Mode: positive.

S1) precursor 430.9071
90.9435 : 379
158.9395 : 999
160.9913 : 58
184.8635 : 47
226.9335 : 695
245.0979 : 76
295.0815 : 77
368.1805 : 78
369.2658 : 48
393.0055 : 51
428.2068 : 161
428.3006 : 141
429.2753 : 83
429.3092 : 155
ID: Likely inorganic or metal-containing ion. Eluted at 651 s.

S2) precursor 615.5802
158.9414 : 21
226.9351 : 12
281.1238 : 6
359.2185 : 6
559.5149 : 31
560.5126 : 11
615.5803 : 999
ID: Likely inorganic or metal-containing ion. Eluted at 665 s.

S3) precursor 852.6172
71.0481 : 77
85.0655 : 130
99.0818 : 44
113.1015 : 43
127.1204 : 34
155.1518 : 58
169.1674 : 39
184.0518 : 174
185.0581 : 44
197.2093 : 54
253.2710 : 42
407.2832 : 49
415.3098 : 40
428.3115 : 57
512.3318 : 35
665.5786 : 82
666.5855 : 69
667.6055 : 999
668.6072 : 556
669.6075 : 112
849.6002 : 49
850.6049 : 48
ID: Tentative composition C48H87NO9P+. Eluted at 438 s.

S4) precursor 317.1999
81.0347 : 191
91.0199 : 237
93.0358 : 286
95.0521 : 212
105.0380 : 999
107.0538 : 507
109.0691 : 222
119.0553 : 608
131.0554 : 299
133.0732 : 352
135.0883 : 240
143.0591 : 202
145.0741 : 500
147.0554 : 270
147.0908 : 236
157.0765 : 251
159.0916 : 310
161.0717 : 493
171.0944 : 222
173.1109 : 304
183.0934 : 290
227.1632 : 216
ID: Small ions: 159.0916 C10H11N2+, 157.0765 C10H9N2+. Often a marker: 159.0916 (tryptophan immonium); isomers are possible. Eluted at 530 s.

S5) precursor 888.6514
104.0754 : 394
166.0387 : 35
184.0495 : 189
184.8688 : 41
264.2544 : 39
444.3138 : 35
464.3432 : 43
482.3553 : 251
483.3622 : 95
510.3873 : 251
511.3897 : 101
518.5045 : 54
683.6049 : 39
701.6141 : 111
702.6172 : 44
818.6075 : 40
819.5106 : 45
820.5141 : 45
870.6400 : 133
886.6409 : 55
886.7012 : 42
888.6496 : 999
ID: Mass differences fit H2O to 870.6400. Eluted at 534 s.

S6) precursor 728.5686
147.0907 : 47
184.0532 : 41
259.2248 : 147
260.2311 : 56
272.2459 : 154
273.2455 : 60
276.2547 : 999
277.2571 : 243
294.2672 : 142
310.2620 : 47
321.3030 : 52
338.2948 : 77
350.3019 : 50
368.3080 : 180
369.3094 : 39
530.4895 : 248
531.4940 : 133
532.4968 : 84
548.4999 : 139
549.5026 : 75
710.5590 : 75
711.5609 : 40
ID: Tentative composition C41H78NO9+. This scan alone may not settle the call. Eluted at 553 s.

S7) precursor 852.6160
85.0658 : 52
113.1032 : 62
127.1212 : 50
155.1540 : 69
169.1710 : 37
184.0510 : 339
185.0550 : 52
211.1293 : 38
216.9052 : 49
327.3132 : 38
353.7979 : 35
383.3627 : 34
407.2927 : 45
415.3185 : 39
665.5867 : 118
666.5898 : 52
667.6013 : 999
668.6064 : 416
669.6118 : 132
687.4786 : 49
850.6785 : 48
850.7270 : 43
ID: Tentative composition C48H87NO9P+. Eluted at 582 s.
Assigned peaks: 667.6013: C45H79O3+ (loss of C3H8NO6P) | 407.2927: C21H44O5P+ | 184.0510: C12H8O2+•

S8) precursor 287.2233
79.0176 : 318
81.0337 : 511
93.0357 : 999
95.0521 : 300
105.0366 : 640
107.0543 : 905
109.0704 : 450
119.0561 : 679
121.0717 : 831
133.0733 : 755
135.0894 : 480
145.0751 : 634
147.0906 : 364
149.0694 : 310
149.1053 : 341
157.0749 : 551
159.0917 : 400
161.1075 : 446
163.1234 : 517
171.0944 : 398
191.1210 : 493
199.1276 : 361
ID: Small ions: 163.1234 C10H15N2+, 161.1075 C10H13N2+, 159.0917 C10H11N2+, 81.0337 C5H5O+, 79.0176 C5H3O+. Often a marker: 159.0917 (tryptophan immonium); isomers are possible. Eluted at 439 s.

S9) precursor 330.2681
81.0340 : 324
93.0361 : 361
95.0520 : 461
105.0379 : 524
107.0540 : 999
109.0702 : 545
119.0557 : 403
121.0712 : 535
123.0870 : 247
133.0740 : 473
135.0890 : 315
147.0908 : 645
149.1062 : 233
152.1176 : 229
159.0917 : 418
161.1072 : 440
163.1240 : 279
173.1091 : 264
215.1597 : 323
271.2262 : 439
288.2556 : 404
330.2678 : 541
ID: Small ions: 81.0340 C5H5O+. Eluted at 453 s.

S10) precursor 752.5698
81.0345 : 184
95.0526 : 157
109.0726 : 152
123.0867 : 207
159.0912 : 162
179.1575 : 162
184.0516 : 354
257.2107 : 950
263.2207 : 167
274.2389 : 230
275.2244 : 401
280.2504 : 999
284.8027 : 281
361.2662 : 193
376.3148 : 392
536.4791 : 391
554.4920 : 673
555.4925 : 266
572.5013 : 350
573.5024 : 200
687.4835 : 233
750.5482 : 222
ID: Tentative composition C43H78NO9+. Eluted at 559 s.
Assigned peaks: 573.5024: C41H65O+ (loss of C2H13NO8) | 554.4920: C37H64NO2+ (loss of C6H14O7) | 275.2244: C18H29NO+• | 263.2207: C14H31O4+ | 257.2107: C15H29O3+ | 184.0516: C12H8O2+• | 81.0345: C5H5O+

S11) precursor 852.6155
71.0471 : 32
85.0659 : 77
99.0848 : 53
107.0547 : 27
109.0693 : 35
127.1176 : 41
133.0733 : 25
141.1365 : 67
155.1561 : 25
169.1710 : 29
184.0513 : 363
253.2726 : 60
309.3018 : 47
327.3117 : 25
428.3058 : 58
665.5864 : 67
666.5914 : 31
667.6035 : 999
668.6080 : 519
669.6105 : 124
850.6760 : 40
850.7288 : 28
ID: Tentative composition C48H87NO9P+. Eluted at 509 s.
Assigned peaks: 668.6080: C41H83NO3P+ (loss of C7H4O6) | 667.6035: C45H79O3+ (loss of C3H8NO6P)

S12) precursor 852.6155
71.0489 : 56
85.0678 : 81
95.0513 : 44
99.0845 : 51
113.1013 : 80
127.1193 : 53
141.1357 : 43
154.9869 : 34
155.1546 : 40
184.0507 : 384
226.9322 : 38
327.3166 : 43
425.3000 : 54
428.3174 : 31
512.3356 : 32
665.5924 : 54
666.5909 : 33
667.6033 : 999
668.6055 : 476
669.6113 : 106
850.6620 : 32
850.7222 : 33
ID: Tentative composition C48H87NO9P+. Eluted at 471 s.
Assigned peaks: 667.6033: C45H79O3+ (loss of C3H8NO6P) | 71.0489: C4H7O+

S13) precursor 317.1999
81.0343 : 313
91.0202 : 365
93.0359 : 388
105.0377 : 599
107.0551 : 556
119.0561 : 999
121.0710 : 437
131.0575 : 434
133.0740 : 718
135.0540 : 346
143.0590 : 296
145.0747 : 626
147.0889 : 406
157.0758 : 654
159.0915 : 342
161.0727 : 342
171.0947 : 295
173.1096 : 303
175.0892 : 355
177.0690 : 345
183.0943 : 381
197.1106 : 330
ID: Small ions: 159.0915 C10H11N2+, 157.0758 C10H9N2+. Often a marker: 159.0915 (tryptophan immonium); isomers are possible. Eluted at 418 s.

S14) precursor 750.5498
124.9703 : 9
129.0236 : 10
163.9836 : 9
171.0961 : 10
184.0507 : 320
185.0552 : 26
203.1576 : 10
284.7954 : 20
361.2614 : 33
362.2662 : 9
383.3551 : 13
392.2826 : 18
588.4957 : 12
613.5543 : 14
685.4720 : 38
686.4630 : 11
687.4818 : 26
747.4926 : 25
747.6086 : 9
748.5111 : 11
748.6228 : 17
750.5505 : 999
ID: Tentative composition C41H77NNaO9+. This ion alone may not settle the call. Eluted at 553 s.

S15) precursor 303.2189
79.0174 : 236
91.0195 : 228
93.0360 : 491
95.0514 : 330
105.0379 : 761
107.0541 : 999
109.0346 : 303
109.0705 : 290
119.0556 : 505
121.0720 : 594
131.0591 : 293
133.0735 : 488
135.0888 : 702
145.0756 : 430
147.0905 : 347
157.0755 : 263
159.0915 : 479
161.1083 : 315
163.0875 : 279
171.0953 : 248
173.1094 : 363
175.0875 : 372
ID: Small ions: 159.0915 C10H11N2+, 157.0755 C10H9N2+, 145.0756 C9H9N2+, 79.0174 C5H3O+. Often a marker: 159.0915 (tryptophan immonium); isomers are possible. Eluted at 424 s.

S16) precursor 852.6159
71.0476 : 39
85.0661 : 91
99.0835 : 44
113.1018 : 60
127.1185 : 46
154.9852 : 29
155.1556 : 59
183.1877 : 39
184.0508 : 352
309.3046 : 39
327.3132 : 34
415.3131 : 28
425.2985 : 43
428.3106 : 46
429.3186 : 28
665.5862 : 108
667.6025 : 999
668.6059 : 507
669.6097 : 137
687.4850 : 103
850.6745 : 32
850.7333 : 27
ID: Tentative composition C48H87NO9P+. Eluted at 548 s.
Assigned peaks: 667.6025: C45H79O3+ (loss of C3H8NO6P)

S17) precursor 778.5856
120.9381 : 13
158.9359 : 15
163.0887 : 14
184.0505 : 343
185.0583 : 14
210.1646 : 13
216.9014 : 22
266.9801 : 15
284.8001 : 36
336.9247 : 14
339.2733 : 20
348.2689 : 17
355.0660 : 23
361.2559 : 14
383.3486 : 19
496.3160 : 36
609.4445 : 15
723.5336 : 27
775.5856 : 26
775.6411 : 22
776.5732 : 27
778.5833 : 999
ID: Tentative composition C43H81NNaO9+. This ion alone may not settle the call. Eluted at 592 s.

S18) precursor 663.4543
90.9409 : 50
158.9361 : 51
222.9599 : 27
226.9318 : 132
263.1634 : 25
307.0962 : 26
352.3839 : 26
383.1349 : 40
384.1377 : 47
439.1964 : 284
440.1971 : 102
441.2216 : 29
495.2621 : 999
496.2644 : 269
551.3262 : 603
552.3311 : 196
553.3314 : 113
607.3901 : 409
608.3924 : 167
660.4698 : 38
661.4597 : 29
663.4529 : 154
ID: Ion formula C42H64O4P+; adduct and structure open. This scan alone may not settle the call. Eluted at 661 s.

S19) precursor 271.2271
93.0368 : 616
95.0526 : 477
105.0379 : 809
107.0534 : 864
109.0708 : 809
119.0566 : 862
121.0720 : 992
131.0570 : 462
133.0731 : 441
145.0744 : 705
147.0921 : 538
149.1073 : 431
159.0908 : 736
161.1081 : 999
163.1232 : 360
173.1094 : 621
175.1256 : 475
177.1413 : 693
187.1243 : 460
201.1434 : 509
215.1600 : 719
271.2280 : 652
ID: No annotation. Eluted at 454 s.

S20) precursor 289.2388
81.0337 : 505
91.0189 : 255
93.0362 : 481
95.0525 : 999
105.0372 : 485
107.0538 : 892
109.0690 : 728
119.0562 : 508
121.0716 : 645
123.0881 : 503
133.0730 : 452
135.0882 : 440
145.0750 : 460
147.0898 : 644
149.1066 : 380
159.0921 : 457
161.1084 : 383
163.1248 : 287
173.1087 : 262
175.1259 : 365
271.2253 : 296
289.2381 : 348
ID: Small ions: 159.0921 C10H11N2+, 81.0337 C5H5O+. Often a marker: 159.0921 (tryptophan immonium); isomers are possible. Eluted at 453 s.

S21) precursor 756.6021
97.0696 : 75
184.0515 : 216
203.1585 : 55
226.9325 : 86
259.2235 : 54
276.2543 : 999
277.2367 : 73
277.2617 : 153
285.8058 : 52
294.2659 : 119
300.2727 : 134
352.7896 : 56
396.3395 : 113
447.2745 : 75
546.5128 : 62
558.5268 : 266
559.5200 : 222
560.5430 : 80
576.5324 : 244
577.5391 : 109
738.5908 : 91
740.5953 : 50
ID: Tentative composition C43H82NO9+. This scan alone may not settle the call. Eluted at 592 s.
Assigned peaks: 396.3395: C28H44O+• | 277.2367: C15H33O4+ | 276.2543: C15H34NO3+ | 184.0515: C12H8O2+•

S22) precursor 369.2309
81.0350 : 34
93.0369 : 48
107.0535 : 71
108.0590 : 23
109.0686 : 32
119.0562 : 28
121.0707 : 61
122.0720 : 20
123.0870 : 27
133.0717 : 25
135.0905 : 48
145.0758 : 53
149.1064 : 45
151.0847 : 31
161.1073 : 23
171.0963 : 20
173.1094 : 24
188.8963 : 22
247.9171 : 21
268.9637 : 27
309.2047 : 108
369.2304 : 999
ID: Small ions: 161.1073 C10H13N2+, 145.0758 C9H9N2+. Eluted at 414 s.

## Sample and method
Organism: Sarcophyton glaucum
Acquired on: maXis
Preparation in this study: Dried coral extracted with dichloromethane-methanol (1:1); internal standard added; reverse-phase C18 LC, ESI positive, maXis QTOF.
Run details: genotype: clade F; latitude and longitude as deposited: 7.31 N, 134.52 E; extract: dichloromethane-methanol (1:1); method: C18 reverse phase, ESI positive, maXis; material: soft coral tissue, dried
Project: Sarcophyton coral samples from Palau
Tags: coral
